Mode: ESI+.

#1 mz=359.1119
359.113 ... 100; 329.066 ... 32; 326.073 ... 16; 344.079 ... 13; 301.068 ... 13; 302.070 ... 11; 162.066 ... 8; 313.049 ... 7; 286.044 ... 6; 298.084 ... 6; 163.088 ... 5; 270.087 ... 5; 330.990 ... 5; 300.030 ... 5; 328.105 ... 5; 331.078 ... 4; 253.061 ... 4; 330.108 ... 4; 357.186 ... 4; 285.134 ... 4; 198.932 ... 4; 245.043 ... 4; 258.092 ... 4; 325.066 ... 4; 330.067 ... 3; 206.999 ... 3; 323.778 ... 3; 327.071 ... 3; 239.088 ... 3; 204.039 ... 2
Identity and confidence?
Assigned ions: 331.078 C17H15O7+, 329.066 C17H13O7+, 301.068 C16H13O6+, 245.043 C13H9O5+. Ion C19H19O7+, likely [M+H]+ of C19H18O7; structure open. Retention time: 4.1 min.

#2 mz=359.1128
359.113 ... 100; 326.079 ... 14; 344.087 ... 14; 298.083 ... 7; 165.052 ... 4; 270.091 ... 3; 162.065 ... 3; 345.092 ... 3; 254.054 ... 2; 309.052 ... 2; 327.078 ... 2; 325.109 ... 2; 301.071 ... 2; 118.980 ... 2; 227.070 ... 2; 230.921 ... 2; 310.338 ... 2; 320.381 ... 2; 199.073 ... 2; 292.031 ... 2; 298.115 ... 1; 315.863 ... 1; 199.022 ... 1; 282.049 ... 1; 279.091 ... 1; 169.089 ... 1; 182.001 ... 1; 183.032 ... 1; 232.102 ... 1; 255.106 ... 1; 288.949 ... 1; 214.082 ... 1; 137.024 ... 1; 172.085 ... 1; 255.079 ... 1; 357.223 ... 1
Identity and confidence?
Fragments: 301.071 C16H13O6+, 227.070 C14H11O3+. Ion C19H19O7+, likely [M+H]+ of C19H18O7; structure open. Confidence 0.80. Retention time: 4.0 min.

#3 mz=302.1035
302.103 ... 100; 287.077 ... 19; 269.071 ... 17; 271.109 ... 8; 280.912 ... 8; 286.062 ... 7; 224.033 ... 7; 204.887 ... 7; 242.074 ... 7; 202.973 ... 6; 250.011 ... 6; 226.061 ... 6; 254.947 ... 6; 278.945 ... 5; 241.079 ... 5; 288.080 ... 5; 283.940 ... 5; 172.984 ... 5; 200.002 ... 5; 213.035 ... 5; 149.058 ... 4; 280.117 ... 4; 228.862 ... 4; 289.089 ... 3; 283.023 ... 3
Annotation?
Composition C16H16NO5+; not identified further. A better scan would help confirm this. Retention time: 4.4 min.

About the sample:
Organism or sample type: Citrus sinensis
MS platform: maXis 4G
Extract: ethanol (100%)
Material: leaf
Data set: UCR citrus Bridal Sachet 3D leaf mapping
